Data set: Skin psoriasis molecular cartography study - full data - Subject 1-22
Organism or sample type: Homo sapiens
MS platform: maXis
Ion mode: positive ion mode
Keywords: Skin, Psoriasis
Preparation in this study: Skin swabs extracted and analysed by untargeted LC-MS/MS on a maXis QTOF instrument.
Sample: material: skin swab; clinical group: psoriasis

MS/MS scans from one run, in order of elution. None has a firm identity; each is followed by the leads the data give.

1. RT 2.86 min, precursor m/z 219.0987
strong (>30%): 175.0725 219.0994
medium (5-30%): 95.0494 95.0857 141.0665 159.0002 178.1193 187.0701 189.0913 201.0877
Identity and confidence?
Best ion formula, uncertain: C11H16NaO3+. Confidence 0.73.
Structure candidates for C11H16O3 [M+Na]+, most likely first: 7,9,9-trimethyl-1,4-dioxaspiro[4.5]dec-6-en-8-one, CC1=CC2(CC(C)(C)C1=O)OCCO2 (0.11) | none of these (0.89)
Fragment ions: 95.0494 C6H7O+ | 95.0857 C7H11+ | 175.0725 C9H12NaO2+ loss of C2H4O | 201.0877 C11H14NaO2+ loss of H2O | 219.0994 C11H16NaO3+ precursor

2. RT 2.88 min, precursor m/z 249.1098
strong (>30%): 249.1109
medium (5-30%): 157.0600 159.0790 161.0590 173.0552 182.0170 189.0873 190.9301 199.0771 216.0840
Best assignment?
The ion is C14H17O4+. A better scan would help confirm this.

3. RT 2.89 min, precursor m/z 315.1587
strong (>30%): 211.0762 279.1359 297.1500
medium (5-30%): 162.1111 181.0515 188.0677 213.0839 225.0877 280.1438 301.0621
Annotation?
C19H23O4+; most likely C19H22O4 as [M+H]+. No structure assigned. Confidence 0.81.
Fragment ions: 211.0762 C14H11O2+ | 279.1359 C19H19O2+ loss of 2 H2O | 280.1438 C19H20O2+• | 297.1500 C19H21O3+ loss of H2O

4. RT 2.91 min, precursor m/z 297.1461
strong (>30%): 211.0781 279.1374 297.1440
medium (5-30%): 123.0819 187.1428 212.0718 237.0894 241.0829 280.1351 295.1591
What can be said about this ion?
Best ion formula, uncertain: C19H21O3+. A better scan would help confirm this.

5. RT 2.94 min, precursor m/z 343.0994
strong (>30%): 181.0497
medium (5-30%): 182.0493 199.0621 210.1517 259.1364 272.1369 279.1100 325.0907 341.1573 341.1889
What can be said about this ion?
C15H19O9+; most likely C15H18O9 as [M+H]+. No structure assigned. A better scan would help confirm this. Confidence 0.77.
Fragment ions: 181.0497 C9H9O4+ | 325.0907 C15H17O8+ loss of H2O

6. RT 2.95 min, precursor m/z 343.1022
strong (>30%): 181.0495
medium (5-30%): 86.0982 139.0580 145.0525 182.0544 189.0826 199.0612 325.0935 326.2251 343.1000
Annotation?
Losses from the precursor: H2O to 325.0935, C6H10O5 to 181.0495. No confident formula. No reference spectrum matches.

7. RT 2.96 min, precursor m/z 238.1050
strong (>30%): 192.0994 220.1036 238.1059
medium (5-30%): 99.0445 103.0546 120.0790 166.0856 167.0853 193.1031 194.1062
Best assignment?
Losses from the precursor: CH2O2 to 192.0994. By mass alone: 99.0445 C5H7O2+. No confident formula. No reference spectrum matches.

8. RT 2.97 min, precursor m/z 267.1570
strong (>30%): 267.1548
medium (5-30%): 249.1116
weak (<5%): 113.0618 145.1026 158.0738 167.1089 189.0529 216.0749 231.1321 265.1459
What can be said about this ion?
The ion is C13H24NaO4+. A better scan would help confirm this.

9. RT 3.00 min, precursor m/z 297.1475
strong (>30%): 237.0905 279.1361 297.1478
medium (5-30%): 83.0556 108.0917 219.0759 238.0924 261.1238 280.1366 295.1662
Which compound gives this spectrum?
C19H21O3+; most likely C19H20O3 as [M+H]+. No structure assigned.

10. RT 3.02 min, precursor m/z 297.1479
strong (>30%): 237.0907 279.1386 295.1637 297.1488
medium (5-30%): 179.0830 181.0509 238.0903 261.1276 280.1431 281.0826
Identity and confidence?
The ion is C19H21O3+.

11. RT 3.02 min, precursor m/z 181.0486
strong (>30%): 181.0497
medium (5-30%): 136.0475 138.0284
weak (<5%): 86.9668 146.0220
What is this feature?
Best ion formula, uncertain: C9H9O4+. A better scan would help confirm this.

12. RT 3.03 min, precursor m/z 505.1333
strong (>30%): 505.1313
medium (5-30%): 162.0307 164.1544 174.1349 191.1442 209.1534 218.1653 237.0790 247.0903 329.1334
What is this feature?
Best ion formula, uncertain: C22H26NaO12+. A better scan would help confirm this.

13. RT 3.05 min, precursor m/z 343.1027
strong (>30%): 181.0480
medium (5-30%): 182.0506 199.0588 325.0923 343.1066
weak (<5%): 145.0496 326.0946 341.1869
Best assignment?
Tentatively COc1cc(C(=O)OCC2OC(O)C(O)C(O)C2O)cc(OC)c1O or a related isomer (C15H20O10, [M+H-H2O]+). Class: Tannins. Confidence 0.55.
Structure candidates for C15H20O10 [M+H-H2O]+, most likely first: COc1cc(C(=O)OCC2OC(O)C(O)C(O)C2O)cc(OC)c1O (0.55) | Benzoic acid + 1O, 2MeO, O-Hex, COc1cc(C(=O)OC2OC(CO)C(O)C(O)C2O)cc(OC)c1O (0.05) | none of these (0.40)
Fragment ions: 145.0496 C6H9O4+ | 181.0480 C9H9O4+ | 199.0588 C9H11O5+ | 325.0923 C15H17O8+ loss of H2O

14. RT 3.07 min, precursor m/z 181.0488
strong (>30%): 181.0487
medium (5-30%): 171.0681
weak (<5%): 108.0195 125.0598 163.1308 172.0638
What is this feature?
C9H9O4+; most likely C9H8O4 as [M+H]+. No structure assigned.

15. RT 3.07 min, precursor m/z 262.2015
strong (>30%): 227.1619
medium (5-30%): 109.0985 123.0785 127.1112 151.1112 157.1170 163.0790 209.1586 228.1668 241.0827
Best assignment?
The ion is C13H28NO4+. A better scan would help confirm this.

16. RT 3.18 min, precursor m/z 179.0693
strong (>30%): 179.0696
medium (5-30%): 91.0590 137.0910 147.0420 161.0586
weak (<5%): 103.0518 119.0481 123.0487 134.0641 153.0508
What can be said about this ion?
C10H11O3+; most likely C10H10O3 as [M+H]+. No structure assigned.

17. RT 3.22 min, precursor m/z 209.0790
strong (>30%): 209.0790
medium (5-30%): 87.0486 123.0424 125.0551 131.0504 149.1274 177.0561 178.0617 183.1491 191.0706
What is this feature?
The ion is C11H13O4+. A better scan would help confirm this.

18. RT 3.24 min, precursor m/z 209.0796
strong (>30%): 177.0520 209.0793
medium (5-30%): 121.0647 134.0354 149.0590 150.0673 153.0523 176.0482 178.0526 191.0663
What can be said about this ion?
The ion is C11H13O4+. A better scan would help confirm this.

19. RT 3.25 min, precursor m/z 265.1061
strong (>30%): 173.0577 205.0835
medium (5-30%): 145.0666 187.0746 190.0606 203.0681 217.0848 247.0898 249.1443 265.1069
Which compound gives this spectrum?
The ion is C14H17O5+. A better scan would help confirm this.

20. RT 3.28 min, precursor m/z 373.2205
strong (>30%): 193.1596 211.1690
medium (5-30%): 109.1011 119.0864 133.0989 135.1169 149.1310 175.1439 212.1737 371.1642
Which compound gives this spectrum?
C19H33O7+; most likely C19H32O7 as [M+H]+. No structure assigned. A better scan would help confirm this. Confidence 0.87.
Fragment ions: 109.1011 C8H13+ | 119.0864 C9H11+ | 135.1169 C10H15+ | 193.1596 C13H21O+ | 211.1690 C13H23O2+

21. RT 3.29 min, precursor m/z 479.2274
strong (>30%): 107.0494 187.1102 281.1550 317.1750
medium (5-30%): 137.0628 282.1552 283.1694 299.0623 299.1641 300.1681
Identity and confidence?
Best ion formula, uncertain: C25H35O9+. Confidence 0.84.
Structure candidates for C25H34O9 [M+H]+, most likely first: OCC1OC(OC(CCc2ccc(O)cc2)CC(O)CCc2ccc(O)cc2)C(O)C(O)C1O (0.19) | OCC1OC(OC(CCc2ccc(O)cc2)C(O)CCCc2ccc(O)cc2)C(O)C(O)C1O (0.03) | none of these (0.78)
Fragment ions: 107.0494 C7H7O+ | 187.1102 C13H15O+ | 281.1550 C19H21O2+ | 283.1694 C19H23O2+ | 299.1641 C19H23O3+ | 317.1750 C19H25O4+

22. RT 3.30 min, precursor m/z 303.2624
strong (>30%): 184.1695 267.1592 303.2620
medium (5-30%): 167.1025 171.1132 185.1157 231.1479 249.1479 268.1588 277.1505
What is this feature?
Best ion formula, uncertain: C16H35N2O3+. A better scan would help confirm this.

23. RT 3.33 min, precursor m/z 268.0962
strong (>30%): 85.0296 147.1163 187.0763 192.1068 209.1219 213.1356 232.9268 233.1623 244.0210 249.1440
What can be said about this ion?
By mass alone: 85.0296 C4H5O2+. No confident formula. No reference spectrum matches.

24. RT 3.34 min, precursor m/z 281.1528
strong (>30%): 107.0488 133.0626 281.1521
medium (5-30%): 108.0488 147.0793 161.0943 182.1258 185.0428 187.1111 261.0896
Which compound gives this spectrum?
Best ion formula, uncertain: C19H21O2+. Possibly formed in the source. Confidence 0.87.
Fragment ions: 107.0488 C7H7O+ | 147.0793 C10H11O+ | 187.1111 C13H15O+ loss of C6H6O | 281.1521 C19H21O2+ precursor

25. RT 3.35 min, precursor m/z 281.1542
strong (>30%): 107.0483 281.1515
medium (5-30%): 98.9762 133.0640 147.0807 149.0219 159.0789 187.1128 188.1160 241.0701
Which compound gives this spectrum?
Best ion formula, uncertain: C19H21O2+. Possibly formed in the source.

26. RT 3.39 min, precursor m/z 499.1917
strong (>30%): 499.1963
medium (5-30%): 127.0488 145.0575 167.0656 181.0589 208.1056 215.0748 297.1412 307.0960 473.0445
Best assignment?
Best ion formula, uncertain: C25H32NaO9+. Another ion of the same compound would help confirm this.

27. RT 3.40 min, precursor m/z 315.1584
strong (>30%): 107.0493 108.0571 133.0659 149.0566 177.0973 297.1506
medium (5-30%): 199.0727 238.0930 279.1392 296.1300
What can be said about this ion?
C19H23O4+; most likely C19H22O4 as [M+H]+. No structure assigned. Some main peaks are unassigned, so the spectrum may be mixed.

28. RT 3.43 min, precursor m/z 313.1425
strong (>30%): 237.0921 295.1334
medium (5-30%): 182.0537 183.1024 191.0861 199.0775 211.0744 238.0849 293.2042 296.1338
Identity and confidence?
C19H21O4+; most likely C19H20O4 as [M+H]+. No structure assigned. Confidence 0.82.
Fragment ions: 183.1024 C10H15O3+ | 191.0861 C15H11+ | 211.0744 C14H11O2+ | 237.0921 C16H13O2+ loss of C3H8O2 | 295.1334 C19H19O3+ loss of H2O

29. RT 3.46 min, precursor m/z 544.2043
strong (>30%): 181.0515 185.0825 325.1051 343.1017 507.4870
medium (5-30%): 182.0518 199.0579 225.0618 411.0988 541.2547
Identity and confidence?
Best ion formula, uncertain: C24H34NO13+. Confidence 0.58.
Fragment ions: 181.0515 C12H7NO+• | 185.0825 C12H11NO+• | 225.0618 C7H13O8+ | 343.1017 C15H19O9+ | 411.0988 C14H21NO13+•

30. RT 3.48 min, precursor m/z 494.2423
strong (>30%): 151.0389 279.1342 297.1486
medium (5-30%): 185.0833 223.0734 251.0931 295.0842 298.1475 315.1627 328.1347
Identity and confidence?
Best ion formula, uncertain: C25H36NO9+. A better scan would help confirm this. Confidence 0.80.
Fragment ions: 151.0389 C8H7O3+ | 185.0833 C12H11NO+• | 223.0734 C15H11O2+ | 297.1486 C19H21O3+ | 298.1475 C11H24NO8+ | 315.1627 C12H27O9+

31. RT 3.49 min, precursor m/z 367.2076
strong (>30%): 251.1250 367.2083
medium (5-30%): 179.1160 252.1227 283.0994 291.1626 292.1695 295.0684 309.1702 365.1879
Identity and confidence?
Best ion formula, uncertain: C18H32NaO6+. A better scan would help confirm this.

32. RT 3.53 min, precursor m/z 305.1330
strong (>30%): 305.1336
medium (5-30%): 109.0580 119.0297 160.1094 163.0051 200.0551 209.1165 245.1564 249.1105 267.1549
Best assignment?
Best ion formula, uncertain: C15H22NaO5+. A better scan would help confirm this.

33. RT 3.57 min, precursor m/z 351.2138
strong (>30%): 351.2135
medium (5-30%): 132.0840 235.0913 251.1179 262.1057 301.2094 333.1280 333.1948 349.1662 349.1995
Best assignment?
Best ion formula, uncertain: C20H31O5+. A better scan would help confirm this.

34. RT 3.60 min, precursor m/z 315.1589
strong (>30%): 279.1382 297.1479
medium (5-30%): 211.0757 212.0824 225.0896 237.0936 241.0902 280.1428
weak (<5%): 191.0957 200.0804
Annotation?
Tentatively Oc1ccc2cc1Oc1ccc(cc1)CCC(O)CC(O)CC2 or a related isomer (C19H22O4, [M+H]+). Confidence 0.50.
Structure candidates for C19H22O4 [M+H]+, most likely first: Oc1ccc2cc1Oc1ccc(cc1)CCC(O)CC(O)CC2 (0.18) | Oc1ccc2cc1Oc1ccc(cc1)CCCCC(O)C(O)C2 (in silico) (0.04) | Oc1ccc2cc1Oc1ccc(cc1)C(O)CCCC(O)CC2 (0.04) | Oc1ccc2cc1Oc1ccc(cc1)C(O)CC(O)CCCC2 (0.03) | none of these (0.71)
Fragment ions: 211.0757 C14H11O2+ | 225.0896 C15H13O2+ loss of C4H10O2 | 279.1382 C19H19O2+ loss of 2 H2O | 297.1479 C19H21O3+ loss of H2O
